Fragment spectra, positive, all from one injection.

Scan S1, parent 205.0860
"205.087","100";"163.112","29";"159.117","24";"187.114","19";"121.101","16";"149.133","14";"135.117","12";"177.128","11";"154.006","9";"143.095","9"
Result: Tentative composition C12H13O3+. This scan alone may not settle the call. RT 12.0 min.

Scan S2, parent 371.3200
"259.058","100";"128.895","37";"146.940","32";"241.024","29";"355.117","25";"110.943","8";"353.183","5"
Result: Likely siloxane background ion. This scan alone may not settle the call. RT 12.0 min.

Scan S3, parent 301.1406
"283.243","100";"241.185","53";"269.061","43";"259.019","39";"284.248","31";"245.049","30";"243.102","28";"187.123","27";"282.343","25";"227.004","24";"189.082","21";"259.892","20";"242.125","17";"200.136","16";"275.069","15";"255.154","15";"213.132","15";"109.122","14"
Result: The ion is C16H22NaO4+. This scan alone may not settle the call. Some main peaks are unassigned, so the spectrum may be mixed. RT 12.2 min.

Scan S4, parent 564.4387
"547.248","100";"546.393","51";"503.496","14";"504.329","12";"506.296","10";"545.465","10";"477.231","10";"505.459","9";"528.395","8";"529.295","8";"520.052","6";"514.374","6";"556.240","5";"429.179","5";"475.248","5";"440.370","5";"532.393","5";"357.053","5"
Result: The ion is C30H63NO6P+. This scan alone may not settle the call. Some main peaks are unassigned, so the spectrum may be mixed. RT 12.4 min.

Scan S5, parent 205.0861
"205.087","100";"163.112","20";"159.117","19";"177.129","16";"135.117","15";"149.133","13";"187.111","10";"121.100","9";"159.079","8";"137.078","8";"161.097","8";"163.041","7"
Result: Losses from the precursor: CO2 to 161.097. Tentative composition C12H13O3+. This scan alone may not settle the call. RT 12.4 min.

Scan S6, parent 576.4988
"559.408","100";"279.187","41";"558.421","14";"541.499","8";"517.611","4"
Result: The ion is C36H66NO4+. This scan alone may not settle the call. Some main peaks are unassigned, so the spectrum may be mixed. RT 12.5 min.

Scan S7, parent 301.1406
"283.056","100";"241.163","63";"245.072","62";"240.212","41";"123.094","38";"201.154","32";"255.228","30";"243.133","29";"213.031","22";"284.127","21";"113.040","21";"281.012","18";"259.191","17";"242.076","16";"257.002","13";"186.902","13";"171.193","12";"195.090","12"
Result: Tentative composition C16H22NaO4+. This scan alone may not settle the call. Some main peaks are unassigned, so the spectrum may be mixed. RT 12.6 min.

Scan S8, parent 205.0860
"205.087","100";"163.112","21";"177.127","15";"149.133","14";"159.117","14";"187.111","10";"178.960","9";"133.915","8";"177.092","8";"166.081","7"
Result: Losses from the precursor: CO to 177.092. Tentative composition C12H13O3+. This scan alone may not settle the call. RT 12.8 min.

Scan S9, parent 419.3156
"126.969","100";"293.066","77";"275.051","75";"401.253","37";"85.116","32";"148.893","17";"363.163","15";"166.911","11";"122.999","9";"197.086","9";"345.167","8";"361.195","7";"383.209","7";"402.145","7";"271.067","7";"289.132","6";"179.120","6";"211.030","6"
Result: The ion is C26H43O4+. This scan alone may not settle the call. Some main peaks are unassigned, so the spectrum may be mixed. RT 13.0 min.

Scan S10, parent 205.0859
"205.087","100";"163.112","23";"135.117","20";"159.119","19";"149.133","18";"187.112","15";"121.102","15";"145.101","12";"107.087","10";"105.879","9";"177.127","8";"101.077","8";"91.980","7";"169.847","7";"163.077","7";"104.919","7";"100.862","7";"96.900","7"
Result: Tentative composition C12H13O3+. This scan alone may not settle the call. RT 13.2 min.

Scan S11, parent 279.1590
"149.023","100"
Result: [M+H]+ of C16H22O4; a weak lead is Dibutyl phthalate, CCCCOC(=O)c1ccccc1C(=O)OCCCC or something close to it. RT 13.3 min.
Candidates for C16H22O4 [M+H]+, with the chance of each: Dibutyl phthalate, CCCCOC(=O)c1ccccc1C(=O)OCCCC, p=0.52; Diisobutyl phthalate, CC(C)COC(=O)c1ccccc1C(=O)OCC(C)C, p=0.07; MEHP, CCCCC(CC)COC(=O)c1ccccc1C(=O)O, p=0.05; something else, p=0.36

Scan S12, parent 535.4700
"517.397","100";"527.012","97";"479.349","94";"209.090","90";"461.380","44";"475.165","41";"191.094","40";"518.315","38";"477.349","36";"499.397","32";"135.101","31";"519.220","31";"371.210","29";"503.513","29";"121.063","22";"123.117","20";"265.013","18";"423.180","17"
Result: The ion is C34H63O4+. This scan alone may not settle the call. Some main peaks are unassigned, so the spectrum may be mixed. RT 13.4 min.

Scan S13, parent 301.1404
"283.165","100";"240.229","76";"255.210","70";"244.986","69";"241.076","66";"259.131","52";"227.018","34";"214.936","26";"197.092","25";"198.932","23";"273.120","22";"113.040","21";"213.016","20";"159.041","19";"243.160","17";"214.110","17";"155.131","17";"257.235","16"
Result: The ion is C16H22NaO4+. Another ion of the same compound would help confirm this. Some main peaks are unassigned, so the spectrum may be mixed. RT 13.6 min.

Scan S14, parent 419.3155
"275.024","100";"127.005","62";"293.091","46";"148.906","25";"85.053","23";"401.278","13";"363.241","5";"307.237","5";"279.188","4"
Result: The ion is C26H43O4+. This scan alone may not settle the call. Some main peaks are unassigned, so the spectrum may be mixed. RT 13.6 min.

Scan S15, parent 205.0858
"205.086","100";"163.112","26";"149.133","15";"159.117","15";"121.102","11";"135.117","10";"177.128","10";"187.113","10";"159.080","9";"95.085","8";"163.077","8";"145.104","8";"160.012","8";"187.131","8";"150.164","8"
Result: Losses from the precursor: CH2O2 to 159.080. Tentative composition C12H13O3+. This scan alone may not settle the call. RT 13.6 min.

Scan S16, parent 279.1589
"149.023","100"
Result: [M+H]+ of C16H22O4; a weak lead is Dibutyl phthalate, CCCCOC(=O)c1ccccc1C(=O)OCCCC or something close to it. Likely class: Benzene and substituted derivatives. RT 13.7 min.
Candidates for C16H22O4 [M+H]+, with the chance of each: Dibutyl phthalate, CCCCOC(=O)c1ccccc1C(=O)OCCCC, p=0.52; Diisobutyl phthalate, CC(C)COC(=O)c1ccccc1C(=O)OCC(C)C, p=0.07; MEHP, CCCCC(CC)COC(=O)c1ccccc1C(=O)O, p=0.05; something else, p=0.36

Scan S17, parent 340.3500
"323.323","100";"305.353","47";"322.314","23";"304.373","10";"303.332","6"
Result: Losses from the precursor: NH3 to 323.323, HCl to 304.373. No formula scored well. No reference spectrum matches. RT 13.8 min.

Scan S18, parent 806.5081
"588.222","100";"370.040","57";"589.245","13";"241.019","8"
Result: Tentative composition C48H69N3NaO6+. This scan alone may not settle the call. Some main peaks are unassigned, so the spectrum may be mixed. RT 14.1 min.

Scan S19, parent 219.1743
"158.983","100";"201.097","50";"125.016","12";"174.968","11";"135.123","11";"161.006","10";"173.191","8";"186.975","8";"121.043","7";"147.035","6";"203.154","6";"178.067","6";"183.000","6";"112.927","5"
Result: Tentative composition C15H23O+. This scan alone may not settle the call. Some main peaks are unassigned, so the spectrum may be mixed. RT 14.2 min.

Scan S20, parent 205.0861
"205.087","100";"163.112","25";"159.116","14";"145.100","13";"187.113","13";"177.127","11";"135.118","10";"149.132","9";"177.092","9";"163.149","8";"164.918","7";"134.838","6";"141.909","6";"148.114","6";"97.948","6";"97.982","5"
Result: Losses from the precursor: CO to 177.092. The ion is C12H13O3+. This scan alone may not settle the call. RT 14.2 min.

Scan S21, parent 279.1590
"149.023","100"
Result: [M+H]+ of C16H22O4; a weak lead is Dibutyl phthalate, CCCCOC(=O)c1ccccc1C(=O)OCCCC or something close to it. Likely class: Benzene and substituted derivatives. RT 14.4 min.
Candidates for C16H22O4 [M+H]+, with the chance of each: Dibutyl phthalate, CCCCOC(=O)c1ccccc1C(=O)OCCCC, p=0.51; Diisobutyl phthalate, CC(C)COC(=O)c1ccccc1C(=O)OCC(C)C, p=0.07; MEHP, CCCCC(CC)COC(=O)c1ccccc1C(=O)O, p=0.05; something else, p=0.37

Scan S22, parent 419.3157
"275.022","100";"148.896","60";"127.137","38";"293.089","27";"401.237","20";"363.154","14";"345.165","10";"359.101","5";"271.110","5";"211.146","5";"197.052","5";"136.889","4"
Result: The ion is C26H43O4+. This scan alone may not settle the call. Some main peaks are unassigned, so the spectrum may be mixed. RT 14.4 min.

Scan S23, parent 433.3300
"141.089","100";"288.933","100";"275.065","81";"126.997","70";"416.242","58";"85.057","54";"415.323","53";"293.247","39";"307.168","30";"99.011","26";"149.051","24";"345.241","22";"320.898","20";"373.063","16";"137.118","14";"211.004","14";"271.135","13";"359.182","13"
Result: Tentative composition C27H45O4+. This scan alone may not settle the call. Some main peaks are unassigned, so the spectrum may be mixed. RT 14.5 min.

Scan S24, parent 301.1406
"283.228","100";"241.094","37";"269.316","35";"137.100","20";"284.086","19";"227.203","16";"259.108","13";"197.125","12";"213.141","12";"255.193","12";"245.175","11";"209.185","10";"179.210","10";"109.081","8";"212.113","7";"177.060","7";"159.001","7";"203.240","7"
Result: The ion is C16H22NaO4+. Another ion of the same compound would help confirm this. Some main peaks are unassigned, so the spectrum may be mixed. RT 14.5 min.

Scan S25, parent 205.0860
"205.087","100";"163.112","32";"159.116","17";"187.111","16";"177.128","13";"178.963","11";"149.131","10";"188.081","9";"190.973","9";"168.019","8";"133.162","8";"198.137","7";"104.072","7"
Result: Tentative composition C12H13O3+. This scan alone may not settle the call. RT 14.6 min.

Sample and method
Sample origin: Homo sapiens
Instrument: LTQ Velos ETD
Sample: clinical group: undiagnosed disease network participant (proband or relative); method: LC-MS/MS lipidomics, positive mode; material: blood plasma
Data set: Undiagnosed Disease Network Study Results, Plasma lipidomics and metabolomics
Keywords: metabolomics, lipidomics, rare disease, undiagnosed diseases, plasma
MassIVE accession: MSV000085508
